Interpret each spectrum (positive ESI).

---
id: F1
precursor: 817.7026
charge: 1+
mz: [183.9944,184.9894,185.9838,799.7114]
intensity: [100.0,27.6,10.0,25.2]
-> Best ion formula, uncertain: C47H96N2O6P+. The selected precursor is its M+2 isotope peak. Elutes at 24.2 min.

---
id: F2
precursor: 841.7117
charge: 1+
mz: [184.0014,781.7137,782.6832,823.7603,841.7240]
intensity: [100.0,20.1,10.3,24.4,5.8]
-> Best ion formula, uncertain: C49H98N2O6P+. A better scan would help confirm this. Elutes at 24.2 min.

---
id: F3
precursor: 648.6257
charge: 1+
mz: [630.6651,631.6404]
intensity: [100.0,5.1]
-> Composition C42H82NO3+; not identified further. A better scan would help confirm this. Some main peaks are unassigned, so the spectrum may be mixed. Elutes at 24.3 min.

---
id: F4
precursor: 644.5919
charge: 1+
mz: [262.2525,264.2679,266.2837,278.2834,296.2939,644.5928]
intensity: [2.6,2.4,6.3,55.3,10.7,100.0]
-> A weak lead: Cer 40:1;O2, C40H79NO3, [M+Na]+. Another ion of the same compound would help confirm this. Elutes at 24.4 min.
Peaks: 262.2525 C18H32N+ | 264.2679 C18H34N+ | 266.2837 C18H36N+ | 278.2834 C19H36N+ | 296.2939 C19H38NO+ | 644.5928 C40H79NNaO3+ (precursor)

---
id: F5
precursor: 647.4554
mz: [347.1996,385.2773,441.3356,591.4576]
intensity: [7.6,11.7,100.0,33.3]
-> Composition C42H64O3P+; not identified further. A better scan would help confirm this. Elutes at 24.5 min.

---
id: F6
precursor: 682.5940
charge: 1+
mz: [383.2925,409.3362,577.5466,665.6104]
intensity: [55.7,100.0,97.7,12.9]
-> Best ion formula, uncertain: C41H80NO6+. A better scan would help confirm this. Elutes at 24.6 min.

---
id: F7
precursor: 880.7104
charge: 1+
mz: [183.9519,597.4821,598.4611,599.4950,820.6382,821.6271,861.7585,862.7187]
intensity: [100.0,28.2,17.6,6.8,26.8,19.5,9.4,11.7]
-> Best ion formula, uncertain: C52H99NO7P+. A better scan would help confirm this. Elutes at 24.7 min.

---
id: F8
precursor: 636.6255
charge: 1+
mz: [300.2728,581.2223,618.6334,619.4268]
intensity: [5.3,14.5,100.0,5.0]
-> Best ion formula, uncertain: C41H82NO3+. Some main peaks are unassigned, so the spectrum may be mixed. Elutes at 24.8 min.

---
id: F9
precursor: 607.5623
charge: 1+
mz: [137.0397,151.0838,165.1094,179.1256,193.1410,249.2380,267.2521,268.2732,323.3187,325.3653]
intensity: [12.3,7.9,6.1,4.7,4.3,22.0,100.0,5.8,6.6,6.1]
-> Composition C39H75O4+; not identified further. A better scan would help confirm this. Elutes at 24.8 min.

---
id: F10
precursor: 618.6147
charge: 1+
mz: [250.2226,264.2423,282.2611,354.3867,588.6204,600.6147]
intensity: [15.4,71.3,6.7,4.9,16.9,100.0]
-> Composition C41H80NO2+; not identified further. A better scan would help confirm this. Some main peaks are unassigned, so the spectrum may be mixed. Elutes at 24.8 min.

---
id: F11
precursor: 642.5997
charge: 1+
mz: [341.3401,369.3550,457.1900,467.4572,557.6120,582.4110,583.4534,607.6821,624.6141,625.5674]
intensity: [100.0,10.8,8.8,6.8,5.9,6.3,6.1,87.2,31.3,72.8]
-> Best ion formula, uncertain: C39H80NO5+. Elutes at 24.9 min.

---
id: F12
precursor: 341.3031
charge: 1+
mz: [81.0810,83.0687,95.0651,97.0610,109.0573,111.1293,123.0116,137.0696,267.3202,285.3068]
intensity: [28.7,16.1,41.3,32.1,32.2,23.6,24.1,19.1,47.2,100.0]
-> Best ion formula, uncertain: C21H41O3+. A better scan would help confirm this. Some main peaks are unassigned, so the spectrum may be mixed. Elutes at 24.9 min.

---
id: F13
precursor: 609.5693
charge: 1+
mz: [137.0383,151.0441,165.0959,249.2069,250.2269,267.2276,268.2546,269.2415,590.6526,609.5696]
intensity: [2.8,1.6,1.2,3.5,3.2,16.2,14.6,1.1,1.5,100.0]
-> Best ion formula, uncertain: C39H75O4+. The selected precursor is its M+2 isotope peak. Elutes at 24.9 min.

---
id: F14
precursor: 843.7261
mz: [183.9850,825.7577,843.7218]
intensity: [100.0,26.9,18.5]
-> Best ion formula, uncertain: C49H100N2O6P+. A better scan would help confirm this. Some main peaks are unassigned, so the spectrum may be mixed. Elutes at 24.9 min.

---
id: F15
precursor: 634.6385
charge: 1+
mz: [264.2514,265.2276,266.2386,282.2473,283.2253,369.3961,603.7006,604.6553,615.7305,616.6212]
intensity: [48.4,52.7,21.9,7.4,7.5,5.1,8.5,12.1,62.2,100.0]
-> Best ion formula, uncertain: C42H82NO2+. The selected precursor is its M+2 isotope peak. Elutes at 25.1 min.

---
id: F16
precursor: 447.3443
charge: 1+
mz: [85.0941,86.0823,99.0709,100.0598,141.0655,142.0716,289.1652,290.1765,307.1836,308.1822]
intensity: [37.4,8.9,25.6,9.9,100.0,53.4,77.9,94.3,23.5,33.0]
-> Best ion formula, uncertain: C28H47O4+. A better scan would help confirm this. Some main peaks are unassigned, so the spectrum may be mixed. Elutes at 25.3 min.

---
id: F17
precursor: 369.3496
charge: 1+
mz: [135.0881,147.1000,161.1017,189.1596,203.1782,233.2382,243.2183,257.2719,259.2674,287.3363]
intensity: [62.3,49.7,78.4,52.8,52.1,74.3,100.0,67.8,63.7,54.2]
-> Best ion formula, uncertain: C27H45+. A better scan would help confirm this. Some main peaks are unassigned, so the spectrum may be mixed. Elutes at 25.7 min.

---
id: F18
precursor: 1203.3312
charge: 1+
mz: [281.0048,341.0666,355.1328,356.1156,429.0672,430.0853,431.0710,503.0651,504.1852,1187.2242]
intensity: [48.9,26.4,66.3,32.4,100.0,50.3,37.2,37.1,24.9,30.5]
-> Reads as siloxane background ion. A better scan would help confirm this. Elutes at 25.7 min.

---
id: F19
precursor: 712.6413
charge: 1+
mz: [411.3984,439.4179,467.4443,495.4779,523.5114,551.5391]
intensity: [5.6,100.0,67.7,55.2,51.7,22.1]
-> Composition C43H86NO6+; not identified further. A better scan would help confirm this. Elutes at 25.8 min.

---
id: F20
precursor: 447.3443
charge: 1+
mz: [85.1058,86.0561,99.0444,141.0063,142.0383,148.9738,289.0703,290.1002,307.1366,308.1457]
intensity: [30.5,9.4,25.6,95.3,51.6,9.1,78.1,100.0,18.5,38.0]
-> Best ion formula, uncertain: C28H47O4+. A better scan would help confirm this. Some main peaks are unassigned, so the spectrum may be mixed. Elutes at 25.8 min.

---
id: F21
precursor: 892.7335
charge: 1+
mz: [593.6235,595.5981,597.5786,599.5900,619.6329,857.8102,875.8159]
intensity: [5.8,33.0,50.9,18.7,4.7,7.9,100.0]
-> Best ion formula, uncertain: C57H98NO6+. A better scan would help confirm this. Elutes at 25.9 min.

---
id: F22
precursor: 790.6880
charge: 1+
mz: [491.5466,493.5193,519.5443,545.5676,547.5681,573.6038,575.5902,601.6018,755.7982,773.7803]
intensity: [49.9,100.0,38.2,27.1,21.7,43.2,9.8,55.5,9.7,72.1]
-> Composition C49H92NO6+; not identified further. A better scan would help confirm this. Elutes at 25.9 min.

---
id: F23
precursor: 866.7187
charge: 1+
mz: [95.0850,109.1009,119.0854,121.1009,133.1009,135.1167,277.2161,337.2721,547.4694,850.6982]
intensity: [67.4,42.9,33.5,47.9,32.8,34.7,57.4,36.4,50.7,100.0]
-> Composition C55H96NO6+; not identified further. Elutes at 26.0 min.
Peaks: 95.0850 C7H11+ | 109.1009 C8H13+ | 119.0854 C9H11+ | 121.1009 C9H13+ | 133.1009 C10H13+ | 135.1167 C10H15+ | 277.2161 C18H29O2+ | 337.2721 C21H37O3+ | 547.4694 C35H63O4+

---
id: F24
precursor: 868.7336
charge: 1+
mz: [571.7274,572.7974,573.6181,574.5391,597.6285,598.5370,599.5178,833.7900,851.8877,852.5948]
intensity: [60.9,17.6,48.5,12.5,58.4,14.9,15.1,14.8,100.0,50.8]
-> Composition C55H98NO6+; not identified further. A better scan would help confirm this. Elutes at 26.2 min.

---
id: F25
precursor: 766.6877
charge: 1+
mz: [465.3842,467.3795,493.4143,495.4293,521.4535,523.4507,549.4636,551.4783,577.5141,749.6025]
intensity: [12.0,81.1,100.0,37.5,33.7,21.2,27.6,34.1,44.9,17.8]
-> Composition C47H92NO6+; not identified further. A better scan would help confirm this. Elutes at 26.5 min.

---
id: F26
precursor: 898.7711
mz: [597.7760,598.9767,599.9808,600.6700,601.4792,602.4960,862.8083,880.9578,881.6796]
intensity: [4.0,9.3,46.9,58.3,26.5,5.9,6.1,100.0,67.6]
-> Best ion formula, uncertain: C57H102NO6+. The selected precursor is its M+2 isotope peak. Elutes at 26.7 min.

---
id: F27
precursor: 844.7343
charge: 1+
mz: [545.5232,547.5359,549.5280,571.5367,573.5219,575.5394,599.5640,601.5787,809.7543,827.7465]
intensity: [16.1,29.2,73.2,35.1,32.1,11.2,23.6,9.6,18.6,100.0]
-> Best ion formula, uncertain: C53H98NO6+. Elutes at 26.7 min.

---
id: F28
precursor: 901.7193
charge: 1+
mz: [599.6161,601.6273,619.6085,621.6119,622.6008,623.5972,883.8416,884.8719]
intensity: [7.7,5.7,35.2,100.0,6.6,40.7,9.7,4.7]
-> Composition C57H98NaO6+; not identified further. A better scan would help confirm this. Elutes at 26.8 min.

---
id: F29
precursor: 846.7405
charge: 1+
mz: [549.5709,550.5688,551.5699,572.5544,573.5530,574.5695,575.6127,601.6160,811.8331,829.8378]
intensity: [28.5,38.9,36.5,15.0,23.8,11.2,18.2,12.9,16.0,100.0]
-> Best ion formula, uncertain: C53H98NO6+. The selected precursor is its M+2 isotope peak. Elutes at 26.8 min.

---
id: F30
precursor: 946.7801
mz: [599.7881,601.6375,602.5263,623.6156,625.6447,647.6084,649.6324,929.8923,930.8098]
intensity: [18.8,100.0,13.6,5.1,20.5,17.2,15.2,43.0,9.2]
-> Best ion formula, uncertain: C61H104NO6+. Elutes at 26.8 min.

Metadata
Acquired on: LTQ Velos ETD
Study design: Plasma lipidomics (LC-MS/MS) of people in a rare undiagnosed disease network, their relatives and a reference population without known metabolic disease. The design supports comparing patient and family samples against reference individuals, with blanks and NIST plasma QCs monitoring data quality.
Run type: pooled QC
Method: LC-MS/MS lipidomics positive mode
Project: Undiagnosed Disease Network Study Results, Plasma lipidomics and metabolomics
